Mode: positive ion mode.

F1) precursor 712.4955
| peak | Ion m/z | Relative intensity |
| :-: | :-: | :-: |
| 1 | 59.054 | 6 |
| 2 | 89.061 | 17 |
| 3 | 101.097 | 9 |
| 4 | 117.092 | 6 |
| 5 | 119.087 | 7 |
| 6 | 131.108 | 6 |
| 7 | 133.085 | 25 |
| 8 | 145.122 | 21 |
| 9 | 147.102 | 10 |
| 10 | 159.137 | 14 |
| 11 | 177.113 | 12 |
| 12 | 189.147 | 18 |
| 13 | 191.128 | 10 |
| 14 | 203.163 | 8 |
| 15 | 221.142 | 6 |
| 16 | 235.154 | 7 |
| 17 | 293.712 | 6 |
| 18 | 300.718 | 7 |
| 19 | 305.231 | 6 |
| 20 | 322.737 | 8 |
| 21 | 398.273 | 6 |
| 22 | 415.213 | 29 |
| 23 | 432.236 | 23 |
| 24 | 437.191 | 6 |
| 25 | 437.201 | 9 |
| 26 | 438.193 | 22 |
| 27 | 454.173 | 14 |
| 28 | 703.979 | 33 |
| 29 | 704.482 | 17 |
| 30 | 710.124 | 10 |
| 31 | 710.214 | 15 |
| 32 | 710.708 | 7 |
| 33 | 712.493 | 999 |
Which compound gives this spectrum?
Fragments with one fitting formula: 147.102 C7H15O3+, 131.108 C7H15O2+, 117.092 C6H13O2+, 101.097 C6H13O+. Observed at 38 s.

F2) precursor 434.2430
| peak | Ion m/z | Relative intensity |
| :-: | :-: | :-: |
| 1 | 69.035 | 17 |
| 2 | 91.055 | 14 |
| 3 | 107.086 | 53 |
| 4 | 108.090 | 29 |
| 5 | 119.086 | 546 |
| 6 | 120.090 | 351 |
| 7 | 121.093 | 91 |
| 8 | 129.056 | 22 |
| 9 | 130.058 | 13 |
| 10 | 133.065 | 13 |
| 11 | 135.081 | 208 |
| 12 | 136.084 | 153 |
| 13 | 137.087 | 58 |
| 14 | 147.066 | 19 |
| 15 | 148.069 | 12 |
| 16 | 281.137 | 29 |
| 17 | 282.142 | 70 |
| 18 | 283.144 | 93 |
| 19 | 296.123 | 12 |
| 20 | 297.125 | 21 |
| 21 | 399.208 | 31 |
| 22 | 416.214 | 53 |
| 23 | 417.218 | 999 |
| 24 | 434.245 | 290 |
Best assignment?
Losses from the precursor: NH3 to 417.218. Fragments with one fitting formula: 135.081 C9H11O+, 119.086 C9H11+, 107.086 C8H11+. Observed at 37 s.

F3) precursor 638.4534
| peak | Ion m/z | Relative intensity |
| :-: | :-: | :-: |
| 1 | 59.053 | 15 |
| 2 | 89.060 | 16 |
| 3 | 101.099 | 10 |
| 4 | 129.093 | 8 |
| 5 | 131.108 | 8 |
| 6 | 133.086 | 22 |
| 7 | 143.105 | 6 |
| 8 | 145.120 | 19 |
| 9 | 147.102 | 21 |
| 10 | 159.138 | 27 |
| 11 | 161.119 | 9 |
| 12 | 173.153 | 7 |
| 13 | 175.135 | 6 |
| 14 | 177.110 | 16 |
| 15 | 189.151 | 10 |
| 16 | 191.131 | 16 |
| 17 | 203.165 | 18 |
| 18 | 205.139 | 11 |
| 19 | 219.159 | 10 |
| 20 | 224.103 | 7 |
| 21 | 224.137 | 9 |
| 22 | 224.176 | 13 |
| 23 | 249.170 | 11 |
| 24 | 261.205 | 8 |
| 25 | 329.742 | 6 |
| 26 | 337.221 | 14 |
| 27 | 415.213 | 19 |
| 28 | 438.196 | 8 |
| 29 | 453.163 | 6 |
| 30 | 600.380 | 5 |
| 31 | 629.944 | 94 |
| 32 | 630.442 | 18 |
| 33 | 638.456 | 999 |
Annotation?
Fragments with one fitting formula: 159.138 C9H19O2+, 147.102 C7H15O3+, 133.086 C6H13O3+, 89.060 C4H9O2+. Commonly read as 133.086 (polyethylene glycol unit), 89.060 (polyethylene glycol unit), though other structures fit. Observed at 40 s.

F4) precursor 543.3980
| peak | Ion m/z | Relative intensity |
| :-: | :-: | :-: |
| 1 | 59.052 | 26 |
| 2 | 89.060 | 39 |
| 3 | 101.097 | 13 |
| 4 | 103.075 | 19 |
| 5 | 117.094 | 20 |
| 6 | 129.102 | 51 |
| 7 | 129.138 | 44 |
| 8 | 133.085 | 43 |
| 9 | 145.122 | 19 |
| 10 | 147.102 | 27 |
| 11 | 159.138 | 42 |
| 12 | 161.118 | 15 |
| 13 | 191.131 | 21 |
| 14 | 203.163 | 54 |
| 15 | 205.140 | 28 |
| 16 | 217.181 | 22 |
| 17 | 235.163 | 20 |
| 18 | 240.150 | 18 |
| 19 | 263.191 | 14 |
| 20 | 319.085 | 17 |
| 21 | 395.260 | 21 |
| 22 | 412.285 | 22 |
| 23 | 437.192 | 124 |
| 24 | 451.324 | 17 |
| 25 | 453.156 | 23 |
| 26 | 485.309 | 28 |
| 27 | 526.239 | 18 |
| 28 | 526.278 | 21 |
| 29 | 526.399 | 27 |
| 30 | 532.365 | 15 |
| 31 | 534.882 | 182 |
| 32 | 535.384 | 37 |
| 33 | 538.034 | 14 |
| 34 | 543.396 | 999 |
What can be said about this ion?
Fragments with one fitting formula: 161.118 C8H17O3+, 147.102 C7H15O3+, 129.138 C7H17N2+, 101.097 C6H13O+, 89.060 C4H9O2+. Commonly read as 89.060 (polyethylene glycol unit), though other structures fit. Observed at 46 s.

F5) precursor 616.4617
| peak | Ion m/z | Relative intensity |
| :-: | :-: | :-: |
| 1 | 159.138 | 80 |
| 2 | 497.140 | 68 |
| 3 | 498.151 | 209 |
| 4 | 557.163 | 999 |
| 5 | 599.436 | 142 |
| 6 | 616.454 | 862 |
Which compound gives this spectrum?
Losses from the precursor: NH3 to 599.436. Fragments with one fitting formula: 159.138 C9H19O2+. Observed at 48 s.

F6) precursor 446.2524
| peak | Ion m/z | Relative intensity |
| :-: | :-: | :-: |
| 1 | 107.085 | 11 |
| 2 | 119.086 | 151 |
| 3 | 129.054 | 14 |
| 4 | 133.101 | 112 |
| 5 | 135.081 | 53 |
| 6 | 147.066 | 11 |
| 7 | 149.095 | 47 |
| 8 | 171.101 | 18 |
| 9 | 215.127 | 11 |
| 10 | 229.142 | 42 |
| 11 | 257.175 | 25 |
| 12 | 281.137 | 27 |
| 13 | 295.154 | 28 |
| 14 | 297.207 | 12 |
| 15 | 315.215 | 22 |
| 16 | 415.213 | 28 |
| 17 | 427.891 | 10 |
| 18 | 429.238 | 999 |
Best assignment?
Ion formula probably C25H36NO6+. Another ion of the same compound would help confirm this. Some main peaks are unassigned, so the spectrum may be mixed. Observed at 47 s.

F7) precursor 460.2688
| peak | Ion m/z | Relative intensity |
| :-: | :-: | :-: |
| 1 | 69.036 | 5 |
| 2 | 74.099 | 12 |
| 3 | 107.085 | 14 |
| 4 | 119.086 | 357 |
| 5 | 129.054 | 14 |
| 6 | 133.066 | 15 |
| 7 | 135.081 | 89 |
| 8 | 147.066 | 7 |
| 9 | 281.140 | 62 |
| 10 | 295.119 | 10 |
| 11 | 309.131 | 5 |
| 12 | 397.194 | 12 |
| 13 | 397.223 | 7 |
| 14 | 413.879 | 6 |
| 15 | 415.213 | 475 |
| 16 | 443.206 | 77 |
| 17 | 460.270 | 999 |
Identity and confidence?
Ion formula probably C26H38NO6+. Observed at 35 s.
Peak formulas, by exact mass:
- 460.270 precursor
- 415.213 C24H31O6+ (C2H7N lost)
- 281.140 C18H19NO2+•
- 135.081 C9H11O+
- 119.086 C9H11+

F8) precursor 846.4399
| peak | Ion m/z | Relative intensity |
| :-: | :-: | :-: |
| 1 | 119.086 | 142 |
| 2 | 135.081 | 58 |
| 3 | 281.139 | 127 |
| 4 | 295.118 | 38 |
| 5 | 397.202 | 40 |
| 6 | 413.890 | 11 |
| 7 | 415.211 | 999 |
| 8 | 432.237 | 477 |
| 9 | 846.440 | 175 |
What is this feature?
Fragments with one fitting formula: 135.081 C9H11O+, 119.086 C9H11+. Observed at 34 s.

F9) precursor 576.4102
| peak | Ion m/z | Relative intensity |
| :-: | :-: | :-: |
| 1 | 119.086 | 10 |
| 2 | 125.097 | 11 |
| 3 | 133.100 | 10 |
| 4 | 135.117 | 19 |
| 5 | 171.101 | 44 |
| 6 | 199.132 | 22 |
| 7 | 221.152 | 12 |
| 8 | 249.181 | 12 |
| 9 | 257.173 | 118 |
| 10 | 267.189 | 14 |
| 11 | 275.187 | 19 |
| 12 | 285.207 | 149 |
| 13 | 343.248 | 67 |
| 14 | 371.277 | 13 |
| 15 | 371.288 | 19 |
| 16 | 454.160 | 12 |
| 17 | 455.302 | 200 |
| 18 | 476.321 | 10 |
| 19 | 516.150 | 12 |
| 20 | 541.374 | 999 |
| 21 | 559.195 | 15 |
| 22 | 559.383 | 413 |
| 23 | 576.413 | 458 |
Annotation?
Losses from the precursor: NH3 to 559.383, H2O + NH3 to 541.374. Observed at 48 s.

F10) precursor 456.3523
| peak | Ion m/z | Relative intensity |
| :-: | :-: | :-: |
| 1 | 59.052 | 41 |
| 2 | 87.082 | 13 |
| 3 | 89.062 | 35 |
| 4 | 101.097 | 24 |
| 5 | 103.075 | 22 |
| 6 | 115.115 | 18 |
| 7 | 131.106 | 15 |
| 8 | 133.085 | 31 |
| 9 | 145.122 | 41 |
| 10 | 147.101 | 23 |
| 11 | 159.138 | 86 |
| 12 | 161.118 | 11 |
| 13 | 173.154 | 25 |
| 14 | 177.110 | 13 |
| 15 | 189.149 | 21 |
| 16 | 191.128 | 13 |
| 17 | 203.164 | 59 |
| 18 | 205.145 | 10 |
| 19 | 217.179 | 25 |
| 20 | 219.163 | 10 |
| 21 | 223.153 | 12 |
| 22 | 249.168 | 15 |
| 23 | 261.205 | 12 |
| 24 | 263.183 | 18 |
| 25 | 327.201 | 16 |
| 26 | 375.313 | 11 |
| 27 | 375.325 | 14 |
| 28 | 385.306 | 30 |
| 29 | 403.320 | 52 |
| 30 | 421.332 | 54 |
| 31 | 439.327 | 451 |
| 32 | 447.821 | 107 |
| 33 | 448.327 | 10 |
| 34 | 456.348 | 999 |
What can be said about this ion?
Losses from the precursor: NH3 to 439.327. Fragments with one fitting formula: 159.138 C9H19O2+, 101.097 C6H13O+. Observed at 38 s.

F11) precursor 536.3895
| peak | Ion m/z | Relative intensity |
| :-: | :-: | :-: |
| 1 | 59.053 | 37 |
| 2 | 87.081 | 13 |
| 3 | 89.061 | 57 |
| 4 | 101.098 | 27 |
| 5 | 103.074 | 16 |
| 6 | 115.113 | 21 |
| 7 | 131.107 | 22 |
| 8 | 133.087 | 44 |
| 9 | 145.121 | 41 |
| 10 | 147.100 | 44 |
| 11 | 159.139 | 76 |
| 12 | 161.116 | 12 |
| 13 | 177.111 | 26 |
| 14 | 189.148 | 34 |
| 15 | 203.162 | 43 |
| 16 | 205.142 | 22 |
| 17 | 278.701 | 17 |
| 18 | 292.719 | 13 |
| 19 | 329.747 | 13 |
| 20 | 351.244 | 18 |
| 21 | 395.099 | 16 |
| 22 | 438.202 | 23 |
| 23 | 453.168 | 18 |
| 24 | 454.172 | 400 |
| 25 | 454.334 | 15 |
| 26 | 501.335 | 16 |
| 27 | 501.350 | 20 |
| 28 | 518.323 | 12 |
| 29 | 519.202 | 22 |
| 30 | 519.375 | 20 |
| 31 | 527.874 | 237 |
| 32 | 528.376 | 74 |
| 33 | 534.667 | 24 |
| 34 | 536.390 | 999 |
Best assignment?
Fragments with one fitting formula: 159.139 C9H19O2+, 131.107 C7H15O2+, 115.113 C7H15O+. Observed at 38 s.

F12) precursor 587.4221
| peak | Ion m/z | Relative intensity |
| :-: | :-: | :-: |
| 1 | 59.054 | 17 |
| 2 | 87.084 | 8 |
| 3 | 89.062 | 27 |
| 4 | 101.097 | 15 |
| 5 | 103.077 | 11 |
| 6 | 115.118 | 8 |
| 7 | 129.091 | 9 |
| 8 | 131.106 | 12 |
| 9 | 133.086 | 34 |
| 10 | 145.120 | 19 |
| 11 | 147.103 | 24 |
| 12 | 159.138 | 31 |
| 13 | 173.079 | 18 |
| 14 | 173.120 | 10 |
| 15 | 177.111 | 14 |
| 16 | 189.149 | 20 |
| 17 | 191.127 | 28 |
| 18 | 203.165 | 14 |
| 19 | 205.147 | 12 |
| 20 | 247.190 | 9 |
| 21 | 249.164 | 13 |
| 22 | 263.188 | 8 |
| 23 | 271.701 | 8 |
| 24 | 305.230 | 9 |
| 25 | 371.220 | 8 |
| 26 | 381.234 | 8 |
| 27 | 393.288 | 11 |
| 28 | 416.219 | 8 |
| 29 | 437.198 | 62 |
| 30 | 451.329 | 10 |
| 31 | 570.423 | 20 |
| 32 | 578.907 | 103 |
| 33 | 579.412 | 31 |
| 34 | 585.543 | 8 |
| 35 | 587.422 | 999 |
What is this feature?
Fragments with one fitting formula: 159.138 C9H19O2+, 129.091 C7H13O2+. Observed at 40 s.

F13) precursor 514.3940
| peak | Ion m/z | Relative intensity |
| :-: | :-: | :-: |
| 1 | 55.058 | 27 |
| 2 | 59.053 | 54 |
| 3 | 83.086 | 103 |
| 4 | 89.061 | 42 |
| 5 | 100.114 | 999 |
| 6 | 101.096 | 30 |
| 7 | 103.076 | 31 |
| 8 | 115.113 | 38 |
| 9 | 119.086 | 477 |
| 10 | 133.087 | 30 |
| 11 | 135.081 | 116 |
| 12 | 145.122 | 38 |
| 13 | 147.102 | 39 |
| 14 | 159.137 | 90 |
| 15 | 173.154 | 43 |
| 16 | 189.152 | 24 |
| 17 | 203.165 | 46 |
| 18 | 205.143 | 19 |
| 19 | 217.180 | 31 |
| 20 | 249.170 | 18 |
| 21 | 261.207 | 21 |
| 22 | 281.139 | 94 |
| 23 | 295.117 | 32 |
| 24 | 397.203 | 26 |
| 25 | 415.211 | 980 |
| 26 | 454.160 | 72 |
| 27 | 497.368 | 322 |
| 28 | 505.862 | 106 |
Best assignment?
Ion formula probably C25H56NO9+. The call may need more than this one scan. Observed at 45 s.

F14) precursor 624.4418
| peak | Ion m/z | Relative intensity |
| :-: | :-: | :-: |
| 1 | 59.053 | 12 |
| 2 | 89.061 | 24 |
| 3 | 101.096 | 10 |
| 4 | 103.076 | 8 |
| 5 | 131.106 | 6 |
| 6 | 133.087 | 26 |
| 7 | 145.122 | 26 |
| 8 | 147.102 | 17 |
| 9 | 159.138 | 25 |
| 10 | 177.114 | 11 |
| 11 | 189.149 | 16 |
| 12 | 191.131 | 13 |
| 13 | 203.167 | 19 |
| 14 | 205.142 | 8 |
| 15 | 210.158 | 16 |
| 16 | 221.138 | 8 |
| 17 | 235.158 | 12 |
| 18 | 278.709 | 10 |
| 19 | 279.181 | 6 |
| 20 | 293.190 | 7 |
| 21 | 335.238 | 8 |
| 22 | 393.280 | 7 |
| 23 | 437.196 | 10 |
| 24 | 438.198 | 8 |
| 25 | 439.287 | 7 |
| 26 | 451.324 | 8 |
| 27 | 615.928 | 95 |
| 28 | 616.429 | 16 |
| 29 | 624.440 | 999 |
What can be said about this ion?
Fragments with one fitting formula: 147.102 C7H15O3+, 133.087 C6H13O3+, 101.096 C6H13O+. Commonly read as 133.087 (polyethylene glycol unit), though other structures fit. Observed at 43 s.

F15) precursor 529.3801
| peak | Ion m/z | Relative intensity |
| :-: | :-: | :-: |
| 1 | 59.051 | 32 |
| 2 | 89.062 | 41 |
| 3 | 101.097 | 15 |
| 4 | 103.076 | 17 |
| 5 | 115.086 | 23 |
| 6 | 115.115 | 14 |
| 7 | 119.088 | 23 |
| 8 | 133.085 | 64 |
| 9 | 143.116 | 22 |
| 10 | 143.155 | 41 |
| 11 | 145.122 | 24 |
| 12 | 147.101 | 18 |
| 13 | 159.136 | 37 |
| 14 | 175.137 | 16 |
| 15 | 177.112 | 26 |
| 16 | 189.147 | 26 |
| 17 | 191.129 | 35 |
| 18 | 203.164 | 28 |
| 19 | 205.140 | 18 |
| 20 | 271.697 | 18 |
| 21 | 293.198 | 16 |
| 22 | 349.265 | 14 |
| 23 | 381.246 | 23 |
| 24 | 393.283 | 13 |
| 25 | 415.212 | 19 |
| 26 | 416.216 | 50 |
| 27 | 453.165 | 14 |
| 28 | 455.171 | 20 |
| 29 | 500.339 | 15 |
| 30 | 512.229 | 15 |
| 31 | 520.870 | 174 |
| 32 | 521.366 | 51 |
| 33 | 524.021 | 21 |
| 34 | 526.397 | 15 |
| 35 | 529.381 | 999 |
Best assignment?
Fragments with one fitting formula: 143.155 C8H19N2+, 115.086 C5H11N2O+, 103.076 C5H11O2+. Observed at 32 s.

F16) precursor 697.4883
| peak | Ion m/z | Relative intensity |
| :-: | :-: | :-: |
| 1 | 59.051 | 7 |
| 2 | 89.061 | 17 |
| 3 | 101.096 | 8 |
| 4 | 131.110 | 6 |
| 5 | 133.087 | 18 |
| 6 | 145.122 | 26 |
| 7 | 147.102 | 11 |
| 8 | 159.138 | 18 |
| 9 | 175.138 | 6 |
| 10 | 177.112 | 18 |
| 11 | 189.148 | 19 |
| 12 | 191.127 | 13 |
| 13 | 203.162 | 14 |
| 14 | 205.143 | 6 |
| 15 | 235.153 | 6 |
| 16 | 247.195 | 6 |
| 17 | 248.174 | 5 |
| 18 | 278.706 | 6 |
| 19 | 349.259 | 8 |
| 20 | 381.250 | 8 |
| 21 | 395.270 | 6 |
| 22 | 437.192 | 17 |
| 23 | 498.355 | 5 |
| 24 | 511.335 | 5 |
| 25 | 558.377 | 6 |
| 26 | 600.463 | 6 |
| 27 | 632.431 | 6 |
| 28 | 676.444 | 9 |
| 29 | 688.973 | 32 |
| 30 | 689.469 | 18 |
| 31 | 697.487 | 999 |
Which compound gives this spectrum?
Fragments with one fitting formula: 159.138 C9H19O2+, 147.102 C7H15O3+. Observed at 43 s.

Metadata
Organism or sample type: Homo sapiens
Sample metadata: method: positive mode; clinical group: control (non-SIDS death); material: postmortem serum
Project: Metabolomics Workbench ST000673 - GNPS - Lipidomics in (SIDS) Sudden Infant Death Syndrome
